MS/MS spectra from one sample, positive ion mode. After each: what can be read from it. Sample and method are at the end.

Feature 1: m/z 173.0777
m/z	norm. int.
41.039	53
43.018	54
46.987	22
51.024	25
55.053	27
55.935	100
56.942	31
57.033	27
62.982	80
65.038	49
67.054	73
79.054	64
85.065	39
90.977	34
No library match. No formula scored well. Elutes at 159 s.

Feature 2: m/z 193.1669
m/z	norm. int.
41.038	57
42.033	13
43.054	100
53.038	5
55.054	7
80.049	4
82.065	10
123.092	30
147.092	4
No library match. No formula scored well. By mass alone: 55.054 C4H7+, 43.054 C3H7+, 42.033 C2H4N+, 41.038 C3H5+. Elutes at 159 s.

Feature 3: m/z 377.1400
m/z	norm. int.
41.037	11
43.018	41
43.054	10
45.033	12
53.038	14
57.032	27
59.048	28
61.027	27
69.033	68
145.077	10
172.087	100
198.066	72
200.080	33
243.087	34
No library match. No formula scored well. By mass alone: 61.027 C2H5O2+, 59.048 C3H7O+, 45.033 C2H5O+, 43.054 C3H7+, 43.018 C2H3O+, 41.037 C3H5+. Elutes at 160 s.

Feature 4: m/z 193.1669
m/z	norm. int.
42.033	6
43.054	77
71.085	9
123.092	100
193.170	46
Ion C12H21N2+, likely [M+H]+ of C12H20N2; structure open. Estimated probability 0.84. Elutes at 161 s.
Annotated peaks: 193.170: precursor; 123.092: C7H11N2+; 71.085: C5H11+; 43.054: C3H7+; 42.033: C2H4N+

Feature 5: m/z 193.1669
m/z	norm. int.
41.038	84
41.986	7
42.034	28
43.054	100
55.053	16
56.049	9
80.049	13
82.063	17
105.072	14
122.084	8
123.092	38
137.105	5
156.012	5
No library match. No formula scored well. By mass alone: 56.049 C3H6N+, 43.054 C3H7+, 42.034 C2H4N+, 41.038 C3H5+. Elutes at 161 s.

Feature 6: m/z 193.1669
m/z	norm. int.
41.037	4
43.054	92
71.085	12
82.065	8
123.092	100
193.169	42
Ion C12H21N2+, likely [M+H]+ of C12H20N2; structure open. Estimated probability 0.84. Elutes at 162 s.
Annotated peaks: 193.169: precursor; 123.092: C7H11N2+; 82.065: C5H8N+; 71.085: C5H11+; 43.054: C3H7+

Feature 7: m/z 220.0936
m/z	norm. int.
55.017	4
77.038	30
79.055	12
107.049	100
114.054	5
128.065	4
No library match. Ranked ion formulas (unconfirmed): C10H13F3NO+ (score 0.65, explains 54%). Top candidate: [M+H]+ of C10H12F3NO. Assuming C10H13F3NO+: main product ions: 107.049 C7H7O+, 77.038 C6H5+. Elutes at 162 s.

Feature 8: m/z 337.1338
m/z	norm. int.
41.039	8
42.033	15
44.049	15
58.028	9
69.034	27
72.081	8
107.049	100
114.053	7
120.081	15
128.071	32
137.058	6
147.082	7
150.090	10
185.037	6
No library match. Ranked ion formulas (unconfirmed): C11H21N4O8+ (score 0.10, explains 89%). By mass alone: 128.071 C6H10NO2+, 120.081 C8H10N+, 72.081 C4H10N+, 69.034 C4H5O+, 58.028 C2H4NO+, 44.049 C2H6N+, 42.033 C2H4N+, 41.039 C3H5+. Elutes at 162 s.

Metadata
Species: Penicillium atrosanguineum
MS platform: 6545 Q-TOF LC/MS
Preparation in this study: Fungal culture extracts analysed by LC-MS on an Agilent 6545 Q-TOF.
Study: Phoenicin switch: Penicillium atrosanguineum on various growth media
